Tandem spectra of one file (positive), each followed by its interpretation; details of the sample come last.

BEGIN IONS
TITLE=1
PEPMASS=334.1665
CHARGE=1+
81.070 25 C6H9+
88.039 100 C3H6NO2+
93.070 28 C7H9+
107.049 22 C7H7O+
135.117 31 C10H15+
149.132 48 C11H17+
159.116 23 C12H15+
177.127 42 C12H17O+
195.138 45 C12H19O2+
288.164 21
END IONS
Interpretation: C15H28NO5S+; most likely C15H27NO5S as [M+H]+. No structure assigned. Estimated probability 0.74. Retention 209 s.

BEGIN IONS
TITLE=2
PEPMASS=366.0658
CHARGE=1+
155.016 3
163.075 7 C10H11O2+
173.128 4
179.052 15 C10H11OS+
195.047 5 C10H11O2S+
196.055 19
197.063 100 C10H13O2S+
223.079 2
277.020 35 C13H10ClN2OS+ loss of C3H7NO2
349.040 3
END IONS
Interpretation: Ion formula probably C16H17ClN3O3S+. Estimated probability 0.66. Retention 210 s.

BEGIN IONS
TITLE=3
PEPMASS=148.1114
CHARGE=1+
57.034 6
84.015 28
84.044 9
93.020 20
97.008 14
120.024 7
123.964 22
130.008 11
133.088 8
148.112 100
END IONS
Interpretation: Ion formula probably C10H14N+. This ion alone may not settle the call. Retention 214 s.

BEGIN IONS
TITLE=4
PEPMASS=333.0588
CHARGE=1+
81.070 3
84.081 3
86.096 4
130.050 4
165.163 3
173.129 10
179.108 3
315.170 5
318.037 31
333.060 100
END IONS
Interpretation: By mass alone: 130.050 C5H8NO3+, 86.096 C5H12N+, 84.081 C5H10N+, 81.070 C6H9+. Retention 220 s.

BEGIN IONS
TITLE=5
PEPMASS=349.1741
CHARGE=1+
94.032 8
122.060 41 C7H8NO+
124.076 8 C7H10NO+
136.076 9 C8H10NO+
160.043 27
164.070 14 C9H10NO2+
178.086 68 C10H12NO2+
196.097 10 C10H14NO3+
210.112 100 C11H16NO3+
228.123 8 C11H18NO4+
END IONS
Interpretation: Ion formula probably C18H25N2O5+. Estimated probability 0.78. Retention 220 s.

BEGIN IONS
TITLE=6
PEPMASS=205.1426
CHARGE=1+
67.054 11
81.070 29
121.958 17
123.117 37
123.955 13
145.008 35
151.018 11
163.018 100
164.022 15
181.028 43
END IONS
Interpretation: C10H21O4+; most likely C10H20O4 as [M+H]+. No structure assigned. Some main peaks are unassigned, so the spectrum may be mixed. Retention 221 s.

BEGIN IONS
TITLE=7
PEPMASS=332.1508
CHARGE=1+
84.044 11 C4H6NO+
88.039 80 C3H6NO2+
93.070 5 C7H9+
107.086 4 C8H11+
112.039 7 C5H6NO2+
130.050 100 C5H8NO3+
133.101 4 C10H13+
135.117 9 C10H15+
167.088 5 C10H15S+
185.100 4 C10H17OS+
END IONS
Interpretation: C15H26NO5S+; most likely C15H25NO5S as [M+H]+. No structure assigned. Estimated probability 0.84. Retention 223 s.

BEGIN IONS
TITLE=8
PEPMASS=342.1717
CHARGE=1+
69.070 12 C5H9+
86.096 19 C5H12N+
126.022 71 C2H8NO3S+
133.101 56 C10H13+
163.112 10 C11H15O+
173.133 100 C13H17+
175.112 18 C12H15O+
175.148 38 C13H19+
217.158 58 C15H21O+
222.079 60 C8H16NO4S+
END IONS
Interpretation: Ion formula probably C17H28NO4S+. Estimated probability 0.78. Retention 224 s.

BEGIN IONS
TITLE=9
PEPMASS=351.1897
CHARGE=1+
124.076 100 C7H10NO+
126.022 29
136.076 10 C8H10NO+
138.091 29 C8H12NO+
161.133 14 C12H17+
164.071 38 C9H10NO2+
178.086 55 C10H12NO2+
196.097 11 C10H14NO3+
210.112 97 C11H16NO3+
228.123 10 C11H18NO4+
END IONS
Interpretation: Ion formula probably C18H27N2O5+. This ion alone may not settle the call. Estimated probability 0.72. Retention 224 s.

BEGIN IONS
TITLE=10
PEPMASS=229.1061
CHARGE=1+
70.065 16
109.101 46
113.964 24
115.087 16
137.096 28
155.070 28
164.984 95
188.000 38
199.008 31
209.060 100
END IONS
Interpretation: By mass alone: 155.070 C8H11O3+, 137.096 C9H13O+, 109.101 C8H13+, 70.065 C4H8N+. Possible markers: 70.065 (proline immonium). Retention 225 s.

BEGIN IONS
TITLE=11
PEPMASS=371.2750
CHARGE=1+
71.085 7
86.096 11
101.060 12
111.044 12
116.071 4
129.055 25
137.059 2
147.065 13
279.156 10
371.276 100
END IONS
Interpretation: By mass alone: 147.065 C6H11O4+, 129.055 C6H9O3+, 116.071 C5H10NO2+, 111.044 C6H7O2+, 101.060 C5H9O2+, 86.096 C5H12N+, 71.085 C5H11+. Possible markers: 86.096 (leucine or isoleucine immonium). Retention 229 s.

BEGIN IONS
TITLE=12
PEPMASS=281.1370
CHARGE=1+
83.049 22 C5H7O+
127.039 28 C6H7O3+
193.122 26 C12H17O2+ loss of C3H4O3
199.039 16
207.138 10 C13H19O2+ loss of C2H2O3
217.049 44
217.122 16 C14H17O2+ loss of CH2O2 + H2O
235.133 100 C14H19O3+ loss of CH2O2
239.089 12
281.136 18 C15H21O5+ precursor
END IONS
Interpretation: C15H21O5+; most likely C15H20O5 as [M+H]+. No structure assigned. Estimated probability 0.81. Retention 232 s.

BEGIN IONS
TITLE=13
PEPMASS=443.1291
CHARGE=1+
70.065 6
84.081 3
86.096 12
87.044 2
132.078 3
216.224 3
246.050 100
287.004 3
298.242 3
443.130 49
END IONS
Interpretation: Tentative formulas, best first: C19H27N2O6S2+, score 0.15. By mass alone: 86.096 C5H12N+, 70.065 C4H8N+. Retention 232 s.

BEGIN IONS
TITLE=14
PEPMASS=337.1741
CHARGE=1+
124.076 13 C7H10NO+
136.075 3
164.071 100 C9H10NO2+
182.081 79 C9H12NO3+
END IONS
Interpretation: C17H25N2O5+; most likely C17H24N2O5 as [M+H]+. No structure assigned. This scan alone may not settle the call. Estimated probability 0.74. Retention 234 s.

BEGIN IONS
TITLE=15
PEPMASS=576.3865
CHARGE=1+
70.065 4 C4H8N+
85.028 3 C4H5O2+
86.096 5 C5H12N+
114.092 4 C6H12NO+
120.081 3 C8H10N+
126.128 3 C8H16N+
157.100 2 C12H13+
253.195 19 C19H25+
558.381 13
576.389 100 C33H54NO7+ precursor
END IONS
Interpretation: [M+H]+ of C33H53NO7; a weak lead is 3beta-{O-glucopyranosyloxy}-22alphaN-spirosol-5-ene, CC1CCC2(NC1)OC1CC3C4CC=C5CC(OC6OC(CO)C(O)C(O)C6O)CCC5(C)C4CCC3(C)C1C2C or something close to it. Likely class: Steroids and steroid derivatives. Estimated probability 0.57. Retention 237 s.
Chance of each structure for C33H53NO7 [M+H]+: 57% 3beta-{O-glucopyranosyloxy}-22alphaN-spirosol-5-ene, CC1CCC2(NC1)OC1CC3C4CC=C5CC(OC6OC(CO)C(O)C(O)C6O)CCC5(C)C4CCC3(C)C1C2C; 4% CC1CC(O)C2C(C)C3C(CC4C5CC=C6CC(OC7OC(CO)C(O)C(O)C7O)CCC6(C)C5CCC43C)N2C1; 39% other

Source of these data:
Organism: Ursus arctos
MS platform: Q Exactive
Run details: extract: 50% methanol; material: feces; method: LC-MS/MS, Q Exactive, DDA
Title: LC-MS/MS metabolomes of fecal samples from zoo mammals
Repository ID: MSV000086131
